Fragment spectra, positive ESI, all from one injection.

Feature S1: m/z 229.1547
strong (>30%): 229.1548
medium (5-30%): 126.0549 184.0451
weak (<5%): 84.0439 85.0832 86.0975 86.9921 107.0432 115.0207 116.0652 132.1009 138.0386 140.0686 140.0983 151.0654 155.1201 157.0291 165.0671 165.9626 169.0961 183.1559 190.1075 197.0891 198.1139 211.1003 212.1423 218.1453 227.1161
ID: The ion is C11H21N2O3+. A better scan would help confirm this. tR 0.5 min.

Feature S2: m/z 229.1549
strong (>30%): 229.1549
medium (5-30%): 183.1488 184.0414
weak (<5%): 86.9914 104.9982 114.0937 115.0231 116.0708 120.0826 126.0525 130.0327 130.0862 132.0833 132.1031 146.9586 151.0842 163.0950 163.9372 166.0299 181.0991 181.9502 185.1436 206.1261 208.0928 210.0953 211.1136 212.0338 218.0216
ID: The ion is C11H21N2O3+. A better scan would help confirm this. tR 0.6 min.

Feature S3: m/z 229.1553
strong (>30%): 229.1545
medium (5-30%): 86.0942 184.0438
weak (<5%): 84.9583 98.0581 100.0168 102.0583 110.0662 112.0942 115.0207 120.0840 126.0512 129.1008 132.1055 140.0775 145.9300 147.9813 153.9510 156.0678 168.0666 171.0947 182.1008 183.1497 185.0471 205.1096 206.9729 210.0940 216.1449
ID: The ion is C11H21N2O3+. A better scan would help confirm this. tR 0.6 min.

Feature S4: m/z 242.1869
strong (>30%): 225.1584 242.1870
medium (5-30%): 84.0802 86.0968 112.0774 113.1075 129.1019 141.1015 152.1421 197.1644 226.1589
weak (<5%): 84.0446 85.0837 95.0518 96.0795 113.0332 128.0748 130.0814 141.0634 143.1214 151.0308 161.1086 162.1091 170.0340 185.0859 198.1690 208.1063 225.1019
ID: The ion is C12H24N3O2+. A better scan would help confirm this. Estimated probability 0.96. tR 0.6 min.
Possible structures (probability): 0.18 H-Lys-Leu-OH, CC(C)CC(NC(=O)C(N)CCCCN)C(=O)O as [M+H-H2O]+ | 0.03 3-(4-aminobutyl)-6-(2-methylpropyl)piperazine-2,5-dione, CC(C)CC1NC(=O)C(CCCCN)NC1=O as [M+H]+ | 0.79 none of these
Fragment ions: 84.0446 C4H6NO+ | 84.0802 C5H10N+ | 86.0968 C5H12N+ | 113.1075 C6H13N2+ | 129.1019 C6H13N2O+ | 141.1015 C7H13N2O+ | 161.1086 C10H13N2+ loss of C2H11NO2 | 197.1644 C11H21N2O+ loss of CH3NO | 225.1584 C12H21N2O2+ loss of NH3 | 242.1870 C12H24N3O2+ precursor

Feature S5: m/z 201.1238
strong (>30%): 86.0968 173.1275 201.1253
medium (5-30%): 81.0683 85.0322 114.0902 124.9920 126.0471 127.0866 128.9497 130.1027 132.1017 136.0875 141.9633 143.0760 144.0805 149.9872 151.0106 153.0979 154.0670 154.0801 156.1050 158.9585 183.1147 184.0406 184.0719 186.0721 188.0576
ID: Tentative composition C9H17N2O3+. tR 0.6 min.

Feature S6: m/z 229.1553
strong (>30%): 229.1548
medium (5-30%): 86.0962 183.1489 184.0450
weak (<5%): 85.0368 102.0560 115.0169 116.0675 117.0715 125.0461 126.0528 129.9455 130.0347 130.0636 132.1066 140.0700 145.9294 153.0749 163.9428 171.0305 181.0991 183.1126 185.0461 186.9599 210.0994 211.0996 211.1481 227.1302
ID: Likely formula C11H20N2O3 ([M+H]+, ion C11H21N2O3+). Likely class: Carboxylic acids and derivatives. A better scan would help confirm this. Estimated probability 0.81. tR 0.6 min.
Possible structures for C11H20N2O3 [M+H]+ (probability): 0.16 2-[(2-amino-4-methylpentanoyl)amino]pent-4-enoic acid, C=CCC(NC(=O)C(N)CC(C)C)C(=O)O | 0.03 Leucylproline, CC(C)CC(N)C(=O)N1CCCC1C(=O)O | 0.81 none of these
Fragment ions: 86.0962 C5H12N+ | 102.0560 C4H8NO2+ | 140.0700 C7H10NO2+ loss of C4H11NO | 183.1126 C9H15N2O2+ loss of C2H6O | 183.1489 C10H19N2O+ loss of CH2O2 | 229.1548 C11H21N2O3+ precursor

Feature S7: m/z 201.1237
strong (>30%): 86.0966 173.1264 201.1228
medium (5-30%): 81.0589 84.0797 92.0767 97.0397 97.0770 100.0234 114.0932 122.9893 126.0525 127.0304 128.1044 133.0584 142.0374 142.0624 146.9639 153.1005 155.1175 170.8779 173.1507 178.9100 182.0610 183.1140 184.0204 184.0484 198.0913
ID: Likely formula C9H16N2O3 ([M+H]+, ion C9H17N2O3+). tR 0.6 min.

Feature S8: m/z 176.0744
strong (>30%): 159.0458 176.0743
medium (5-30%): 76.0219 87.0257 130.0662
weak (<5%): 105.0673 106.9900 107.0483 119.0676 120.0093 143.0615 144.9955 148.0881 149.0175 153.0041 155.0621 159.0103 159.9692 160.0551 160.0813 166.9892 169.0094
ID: The ion is C7H14NO2S+. A better scan would help confirm this. tR 0.6 min.

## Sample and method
Source given for the study: Homo sapiens
Acquired on: maXis
Preparation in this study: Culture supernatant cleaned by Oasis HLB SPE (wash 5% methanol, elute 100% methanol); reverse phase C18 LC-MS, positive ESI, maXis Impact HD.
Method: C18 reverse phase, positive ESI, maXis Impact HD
Setting: anaerobic
Strain: Prevotella melaninogenica D18
Material: culture supernatant
Extract: SPE, 100% methanol elution
Medium: reinforced clostridial medium
Dataset: HMP cultures full set
